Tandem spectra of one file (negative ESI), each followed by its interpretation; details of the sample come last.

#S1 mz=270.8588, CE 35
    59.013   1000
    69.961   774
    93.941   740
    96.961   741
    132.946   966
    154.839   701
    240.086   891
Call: Reads as inorganic or metal-containing ion. It comes off at 887 s.

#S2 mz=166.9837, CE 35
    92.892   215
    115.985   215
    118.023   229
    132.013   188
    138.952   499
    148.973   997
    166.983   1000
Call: Reads as inorganic or metal-containing ion. It comes off at 890 s.

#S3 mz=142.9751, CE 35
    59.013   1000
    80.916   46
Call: Best ion formula, uncertain: C2H4ClO5-. This ion alone may not settle the call. The spectrum may be mixed. It comes off at 890 s.

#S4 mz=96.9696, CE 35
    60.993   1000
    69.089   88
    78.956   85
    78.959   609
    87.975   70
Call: Best ion formula, uncertain: CH2ClO3-. This scan alone may not settle the call. It comes off at 885 s.
Peak formulas, by exact mass: 78.959 = CClO2- (loss of H2O) | 60.993 = CHO3- (loss of HCl)

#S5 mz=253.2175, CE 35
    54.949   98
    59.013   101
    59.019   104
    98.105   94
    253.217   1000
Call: Best ion formula, uncertain: C16H29O2-. This scan alone may not settle the call. It comes off at 892 s.

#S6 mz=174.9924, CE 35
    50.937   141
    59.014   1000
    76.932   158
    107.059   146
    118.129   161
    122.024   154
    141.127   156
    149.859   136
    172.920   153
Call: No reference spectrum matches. No confident formula. It comes off at 892 s.

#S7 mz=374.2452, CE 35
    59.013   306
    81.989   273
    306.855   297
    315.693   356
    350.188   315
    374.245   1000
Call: Best ion formula, uncertain: C21H32N3O3-. This ion alone may not settle the call. It comes off at 887 s.

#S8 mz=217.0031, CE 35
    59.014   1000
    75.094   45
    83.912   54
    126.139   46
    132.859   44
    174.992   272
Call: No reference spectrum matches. Tentative formulas, best first: C4H11O6P2- (score 0.15, explains 64%). Mass differences fit C2H2O to 174.992. It comes off at 885 s.

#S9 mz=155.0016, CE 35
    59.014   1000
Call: Best ion formula, uncertain: C3H7O5S-. The call may need more than this one scan. It comes off at 892 s.
Peak formulas, by exact mass: 59.014 = C2H3O2- (loss of CH4O3S)
Chance of each structure for C3H8O5S [M-H]-: LLQ, O=S(=O)(O)CC(O)CO 45% | 2,2-dihydroxypropane-1-sulfonic acid, CC(O)(O)CS(=O)(=O)O 3% | other 52%

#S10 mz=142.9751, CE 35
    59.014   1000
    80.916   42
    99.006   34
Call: Best ion formula, uncertain: C2H4ClO5-. This ion alone may not settle the call. The spectrum may be mixed. It comes off at 885 s.

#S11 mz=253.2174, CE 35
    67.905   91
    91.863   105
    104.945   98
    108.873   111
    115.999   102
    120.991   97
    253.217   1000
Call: Best ion formula, uncertain: C16H29O2-. It comes off at 887 s.

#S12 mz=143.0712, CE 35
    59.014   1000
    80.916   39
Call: C7H11O3-; most likely C7H12O3 as [M-H]-. No structure assigned. The spectrum may be mixed. It comes off at 889 s.
Peak formulas, by exact mass: 59.014 = C2H3O2- (loss of C5H8O)

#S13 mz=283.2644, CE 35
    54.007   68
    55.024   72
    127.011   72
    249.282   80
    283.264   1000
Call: Composition C18H35O2-; not identified further. This scan alone may not settle the call. It comes off at 892 s.

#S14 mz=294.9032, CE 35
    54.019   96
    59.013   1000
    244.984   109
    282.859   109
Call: Likely salt cluster ion: C4H6O8ClK2-. This scan alone may not settle the call. It comes off at 891 s.

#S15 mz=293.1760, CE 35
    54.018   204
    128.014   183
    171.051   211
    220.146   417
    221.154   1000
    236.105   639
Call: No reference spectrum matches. Tentative formulas, best first: C17H25O4- (score 0.74, explains 65%). It comes off at 886 s.

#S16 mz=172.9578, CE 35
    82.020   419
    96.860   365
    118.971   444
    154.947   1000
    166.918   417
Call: Reads as inorganic or metal-containing ion. It comes off at 882 s.

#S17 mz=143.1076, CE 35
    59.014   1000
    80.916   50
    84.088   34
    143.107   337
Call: C8H15O2-; most likely C8H16O2 as [M-H]-. No structure assigned. It comes off at 882 s.
Peak formulas, by exact mass: 143.107 = C8H15O2- (precursor) | 59.014 = C2H3O2- (loss of C6H12)
Chance of each structure for C8H16O2 [M-H]-: Hexyl acetate, CCCCCCOC(C)=O 25% | other 75%

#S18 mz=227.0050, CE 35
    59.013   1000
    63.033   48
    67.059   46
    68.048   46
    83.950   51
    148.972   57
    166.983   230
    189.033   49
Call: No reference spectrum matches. Tentative formulas, best first: C6H11O5S2- (score 0.43, explains 53%). Mass differences fit C2H4O2 to 166.983. It comes off at 888 s.

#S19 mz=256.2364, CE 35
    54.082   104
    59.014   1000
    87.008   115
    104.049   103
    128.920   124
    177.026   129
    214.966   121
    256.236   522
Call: Composition C16H31O2-; not identified further. The selected precursor is its M+1 isotope peak. It comes off at 889 s.

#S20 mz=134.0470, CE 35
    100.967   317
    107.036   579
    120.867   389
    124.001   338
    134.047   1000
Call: Best ion formula, uncertain: C5H4N5-. This scan alone may not settle the call. It comes off at 889 s.

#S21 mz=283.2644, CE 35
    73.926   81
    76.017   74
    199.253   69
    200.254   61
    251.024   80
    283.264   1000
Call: Best ion formula, uncertain: C18H35O2-. It comes off at 886 s.

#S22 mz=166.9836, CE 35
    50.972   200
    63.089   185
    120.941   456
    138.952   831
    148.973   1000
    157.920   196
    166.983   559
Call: Reads as inorganic or metal-containing ion. This scan alone may not settle the call. It comes off at 885 s.

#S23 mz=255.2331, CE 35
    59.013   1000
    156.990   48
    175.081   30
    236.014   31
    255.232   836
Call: C16H31O2-; most likely C16H32O2 as [M-H]-. No structure assigned. It comes off at 893 s.
Peak formulas, by exact mass: 255.232 = C16H31O2- (precursor) | 59.013 = C2H3O2-
Chance of each structure for C16H32O2 [M-H]-: Tetradecyl acetate, CCCCCCCCCCCCCCOC(C)=O 25% | other 75%

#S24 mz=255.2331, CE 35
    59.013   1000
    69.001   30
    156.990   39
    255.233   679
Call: C16H31O2-; most likely C16H32O2 as [M-H]-. No structure assigned. It comes off at 888 s.
Peak formulas, by exact mass: 255.233 = C16H31O2- (precursor) | 59.013 = C2H3O2-
Chance of each structure for C16H32O2 [M-H]-: Tetradecyl acetate, CCCCCCCCCCCCCCOC(C)=O 25% | tetradecan-2-yl acetate, CCCCCCCCCCCCC(C)OC(C)=O 3% | other 72%

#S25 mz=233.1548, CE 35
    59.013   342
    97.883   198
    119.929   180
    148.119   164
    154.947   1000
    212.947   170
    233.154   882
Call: Best ion formula, uncertain: C15H21O2-. This scan alone may not settle the call. Much of the strong signal is not assigned to this ion. It comes off at 887 s.

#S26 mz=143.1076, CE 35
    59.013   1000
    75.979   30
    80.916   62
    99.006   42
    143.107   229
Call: C8H15O2-; most likely C8H16O2 as [M-H]-. No structure assigned. It comes off at 891 s.
Peak formulas, by exact mass: 143.107 = C8H15O2- (precursor) | 59.013 = C2H3O2- (loss of C6H12)
Chance of each structure for C8H16O2 [M-H]-: octanoate, CCCCCCCC(=O)O 33% | Hexyl acetate, CCCCCCOC(C)=O 4% | other 63%

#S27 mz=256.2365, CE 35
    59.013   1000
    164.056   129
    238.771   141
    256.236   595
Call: C16H31O2-; most likely C16H32O2 as [M-H]-. No structure assigned. The selected precursor is its M+1 isotope peak. It comes off at 883 s.

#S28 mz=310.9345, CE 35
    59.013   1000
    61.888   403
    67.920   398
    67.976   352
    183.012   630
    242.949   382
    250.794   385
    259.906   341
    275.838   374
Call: Reads as inorganic or metal-containing ion. It comes off at 892 s.

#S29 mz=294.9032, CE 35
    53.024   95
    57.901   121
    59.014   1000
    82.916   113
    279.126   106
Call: Likely salt cluster ion: C4H6O8ClK2-. This scan alone may not settle the call. It comes off at 885 s.

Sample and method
Source: Vibrio cholerae
Instrument: Thermo Fusion Orbitrap
Study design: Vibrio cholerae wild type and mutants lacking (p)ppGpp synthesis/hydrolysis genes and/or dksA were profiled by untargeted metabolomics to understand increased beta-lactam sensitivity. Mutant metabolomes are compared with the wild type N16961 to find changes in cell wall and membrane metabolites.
Method: hilic neg
Strain: N16961 background
Material: bacterial cells
Sample: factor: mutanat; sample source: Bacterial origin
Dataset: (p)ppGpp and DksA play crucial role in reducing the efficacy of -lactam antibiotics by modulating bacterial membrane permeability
